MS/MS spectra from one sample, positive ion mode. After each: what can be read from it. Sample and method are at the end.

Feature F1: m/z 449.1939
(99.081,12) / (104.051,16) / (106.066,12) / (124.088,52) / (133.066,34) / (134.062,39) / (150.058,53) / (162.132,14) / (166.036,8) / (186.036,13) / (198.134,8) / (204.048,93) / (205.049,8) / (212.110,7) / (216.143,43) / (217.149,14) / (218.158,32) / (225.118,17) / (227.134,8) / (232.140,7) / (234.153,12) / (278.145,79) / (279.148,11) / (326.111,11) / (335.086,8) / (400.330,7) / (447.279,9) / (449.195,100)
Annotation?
Small ions: 106.066 C7H8N+, 99.081 C6H11O+. RT = 4.9 min

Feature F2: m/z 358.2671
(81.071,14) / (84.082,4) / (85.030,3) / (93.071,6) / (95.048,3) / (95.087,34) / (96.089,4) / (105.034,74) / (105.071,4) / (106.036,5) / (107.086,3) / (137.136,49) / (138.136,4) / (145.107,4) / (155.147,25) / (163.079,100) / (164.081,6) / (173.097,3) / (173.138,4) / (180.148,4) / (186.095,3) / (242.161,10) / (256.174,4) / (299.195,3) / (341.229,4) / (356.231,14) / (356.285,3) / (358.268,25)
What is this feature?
Small ions: 95.087 C7H11+, 93.071 C7H9+, 81.071 C6H9+. RT = 4.7 min

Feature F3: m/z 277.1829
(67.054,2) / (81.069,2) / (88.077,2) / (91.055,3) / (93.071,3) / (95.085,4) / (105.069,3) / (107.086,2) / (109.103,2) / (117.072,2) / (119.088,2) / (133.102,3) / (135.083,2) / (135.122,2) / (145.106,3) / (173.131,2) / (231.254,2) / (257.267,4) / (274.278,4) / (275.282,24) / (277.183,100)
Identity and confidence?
Small ions: 133.102 C10H13+, 93.071 C7H9+, 91.055 C7H7+. RT = 5.4 min

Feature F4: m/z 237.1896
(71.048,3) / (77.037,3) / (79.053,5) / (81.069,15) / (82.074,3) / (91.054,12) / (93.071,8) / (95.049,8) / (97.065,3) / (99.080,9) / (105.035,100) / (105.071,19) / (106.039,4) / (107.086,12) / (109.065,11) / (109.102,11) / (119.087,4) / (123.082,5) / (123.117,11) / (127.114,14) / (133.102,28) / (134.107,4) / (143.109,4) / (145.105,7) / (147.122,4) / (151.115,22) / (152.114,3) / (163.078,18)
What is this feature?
No confident match or formula. RT = 5.3 min

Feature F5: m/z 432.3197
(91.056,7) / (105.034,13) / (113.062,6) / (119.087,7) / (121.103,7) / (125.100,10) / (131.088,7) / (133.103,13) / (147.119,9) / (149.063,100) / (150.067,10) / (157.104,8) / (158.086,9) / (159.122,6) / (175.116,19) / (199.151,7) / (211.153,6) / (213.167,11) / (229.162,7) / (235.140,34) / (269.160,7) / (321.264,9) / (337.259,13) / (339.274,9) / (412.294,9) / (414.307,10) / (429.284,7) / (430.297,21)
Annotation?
Candidate ion formulas, none certain: C23H46NO4S+ (score 0.09, explains 71%). Small ions: 119.087 C9H11+. RT = 4.8 min

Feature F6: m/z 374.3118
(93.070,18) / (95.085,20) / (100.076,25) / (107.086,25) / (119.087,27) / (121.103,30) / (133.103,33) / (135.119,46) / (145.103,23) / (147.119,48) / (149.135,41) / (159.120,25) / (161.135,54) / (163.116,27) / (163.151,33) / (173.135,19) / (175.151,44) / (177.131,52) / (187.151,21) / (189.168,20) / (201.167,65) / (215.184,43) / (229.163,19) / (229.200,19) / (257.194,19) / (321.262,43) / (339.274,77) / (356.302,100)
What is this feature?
Losses from the precursor: H2O + NH3 to 339.274. Small ions: 107.086 C8H11+, 95.085 C7H11+, 93.070 C7H9+. RT = 5.4 min

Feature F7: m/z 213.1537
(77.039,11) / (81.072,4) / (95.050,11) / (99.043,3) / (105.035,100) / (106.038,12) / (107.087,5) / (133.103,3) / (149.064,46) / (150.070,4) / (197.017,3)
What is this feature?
No annotation. RT = 4.7 min

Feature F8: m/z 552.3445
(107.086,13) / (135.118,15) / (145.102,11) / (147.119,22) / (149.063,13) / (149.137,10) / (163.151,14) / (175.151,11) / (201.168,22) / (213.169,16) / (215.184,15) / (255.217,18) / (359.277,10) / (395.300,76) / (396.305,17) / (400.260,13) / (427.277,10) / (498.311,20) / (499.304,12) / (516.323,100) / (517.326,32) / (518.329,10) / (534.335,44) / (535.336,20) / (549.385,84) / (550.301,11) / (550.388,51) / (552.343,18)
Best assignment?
Tentative composition C26H50NO11+. The call may need more than this one scan. RT = 5.2 min

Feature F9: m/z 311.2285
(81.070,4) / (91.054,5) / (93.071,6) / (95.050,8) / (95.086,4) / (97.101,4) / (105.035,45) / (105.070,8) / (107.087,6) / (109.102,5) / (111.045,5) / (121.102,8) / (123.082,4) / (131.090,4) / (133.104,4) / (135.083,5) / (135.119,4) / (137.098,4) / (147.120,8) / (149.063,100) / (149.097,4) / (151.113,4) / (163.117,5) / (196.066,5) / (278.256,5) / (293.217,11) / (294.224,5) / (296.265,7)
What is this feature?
Losses from the precursor: H2O to 293.217. Small ions: 109.102 C8H13+, 105.070 C8H9+, 93.071 C7H9+. RT = 4.9 min

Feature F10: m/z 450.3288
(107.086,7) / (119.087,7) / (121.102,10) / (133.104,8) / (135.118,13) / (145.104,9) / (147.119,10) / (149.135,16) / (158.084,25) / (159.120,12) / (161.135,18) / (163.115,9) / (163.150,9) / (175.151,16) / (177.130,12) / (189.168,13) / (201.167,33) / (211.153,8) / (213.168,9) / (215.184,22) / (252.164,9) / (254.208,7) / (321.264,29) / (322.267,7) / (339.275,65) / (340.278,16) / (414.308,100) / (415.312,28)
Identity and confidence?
Losses from the precursor: 2 H2O to 414.308. Small ions: 135.118 C10H15+, 121.102 C9H13+, 119.087 C9H11+, 107.086 C8H11+. RT = 5.3 min

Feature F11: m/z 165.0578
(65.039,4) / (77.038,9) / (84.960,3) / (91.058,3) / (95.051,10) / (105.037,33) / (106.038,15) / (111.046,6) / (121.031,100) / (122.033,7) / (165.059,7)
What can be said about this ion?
Candidate ion formulas, none certain: C6H13O3S+ (score 0.42, explains 62%). Losses from the precursor: C2H4O2 to 105.037. RT = 5.1 min

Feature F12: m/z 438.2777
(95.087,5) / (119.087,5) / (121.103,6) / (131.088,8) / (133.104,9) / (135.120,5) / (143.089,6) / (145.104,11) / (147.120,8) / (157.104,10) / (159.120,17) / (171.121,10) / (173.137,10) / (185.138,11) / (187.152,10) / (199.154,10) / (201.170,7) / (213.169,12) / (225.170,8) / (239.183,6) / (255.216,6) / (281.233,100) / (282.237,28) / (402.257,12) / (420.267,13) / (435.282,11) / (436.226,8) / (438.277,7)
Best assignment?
Losses from the precursor: H2O to 420.267, 2 H2O to 402.257. Small ions: 95.087 C7H11+. RT = 4.7 min

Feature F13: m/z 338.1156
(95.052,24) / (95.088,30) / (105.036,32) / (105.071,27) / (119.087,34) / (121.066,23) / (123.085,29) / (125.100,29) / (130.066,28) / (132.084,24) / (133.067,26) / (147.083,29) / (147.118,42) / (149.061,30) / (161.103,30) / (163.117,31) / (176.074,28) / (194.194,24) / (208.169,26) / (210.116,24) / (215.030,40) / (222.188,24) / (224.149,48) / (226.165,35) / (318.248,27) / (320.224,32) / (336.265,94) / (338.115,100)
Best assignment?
Small ions: 147.118 C11H15+, 130.066 C9H8N+, 121.066 C8H9O+, 119.087 C9H11+, 105.071 C8H9+. RT = 4.9 min

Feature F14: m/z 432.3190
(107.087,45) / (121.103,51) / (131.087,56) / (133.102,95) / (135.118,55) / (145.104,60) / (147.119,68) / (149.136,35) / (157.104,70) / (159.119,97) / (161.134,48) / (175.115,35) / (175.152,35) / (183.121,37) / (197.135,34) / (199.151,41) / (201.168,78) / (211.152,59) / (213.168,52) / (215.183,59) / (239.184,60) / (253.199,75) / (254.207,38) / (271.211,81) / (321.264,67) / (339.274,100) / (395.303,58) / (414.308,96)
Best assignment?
Losses from the precursor: H2O to 414.308. Small ions: 133.102 C10H13+, 107.087 C8H11+. RT = 5.3 min

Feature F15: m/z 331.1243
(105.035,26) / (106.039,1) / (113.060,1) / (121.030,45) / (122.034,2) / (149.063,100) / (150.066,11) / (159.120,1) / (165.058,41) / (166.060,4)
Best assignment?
Candidate ion formulas, none certain: C16H19N4O2S+ (score 0.54, explains 100%). Top candidate: [M+H]+ of C16H18N4O2S. If C16H19N4O2S+: peaks explained: 149.063 C6H13O2S+, 105.035 C7H5O+. RT = 5.2 min

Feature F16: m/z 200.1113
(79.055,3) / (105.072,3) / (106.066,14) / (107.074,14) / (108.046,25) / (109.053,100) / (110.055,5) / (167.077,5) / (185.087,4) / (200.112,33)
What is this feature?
Candidate ion formulas, none certain: C10H18NOS+ (score 0.65, explains 88%). If C10H18NOS+: main product ions: 108.046 C6H6NO+, 106.066 C7H8N+. RT = 5.1 min

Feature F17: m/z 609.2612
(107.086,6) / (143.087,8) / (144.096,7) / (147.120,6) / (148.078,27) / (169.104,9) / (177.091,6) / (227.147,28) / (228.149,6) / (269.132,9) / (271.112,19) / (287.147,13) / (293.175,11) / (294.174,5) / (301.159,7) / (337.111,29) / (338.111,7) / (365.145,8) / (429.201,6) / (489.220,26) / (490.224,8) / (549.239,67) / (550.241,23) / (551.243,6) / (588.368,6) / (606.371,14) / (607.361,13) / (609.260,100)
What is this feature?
Losses from the precursor: C2H4O2 to 549.239. Small ions: 107.086 C8H11+. RT = 5.3 min

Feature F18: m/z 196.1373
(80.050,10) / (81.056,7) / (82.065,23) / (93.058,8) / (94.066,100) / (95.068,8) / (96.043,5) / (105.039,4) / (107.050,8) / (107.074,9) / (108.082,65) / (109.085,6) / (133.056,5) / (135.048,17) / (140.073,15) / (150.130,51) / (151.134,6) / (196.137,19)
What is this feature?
Losses from the precursor: CH2O2 to 150.130, C4H8 to 140.073. RT = 5.2 min

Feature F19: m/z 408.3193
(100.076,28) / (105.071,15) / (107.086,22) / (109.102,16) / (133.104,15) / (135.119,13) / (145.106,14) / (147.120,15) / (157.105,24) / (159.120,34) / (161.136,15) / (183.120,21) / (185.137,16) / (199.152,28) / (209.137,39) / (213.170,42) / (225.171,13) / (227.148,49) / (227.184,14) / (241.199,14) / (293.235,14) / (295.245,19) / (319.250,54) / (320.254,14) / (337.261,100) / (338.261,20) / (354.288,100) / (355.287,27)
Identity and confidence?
Losses from the precursor: 3 H2O to 354.288. Small ions: 109.102 C8H13+, 107.086 C8H11+, 105.071 C8H9+. RT = 4.8 min

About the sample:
Source: Homo sapiens
Instrument: maXis
Preparation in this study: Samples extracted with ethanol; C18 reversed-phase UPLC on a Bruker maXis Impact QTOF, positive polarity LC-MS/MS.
Material: feces
Clinical group: healthy late preterm infant
Method: C18 RP-UPLC maXis Impact positive mode
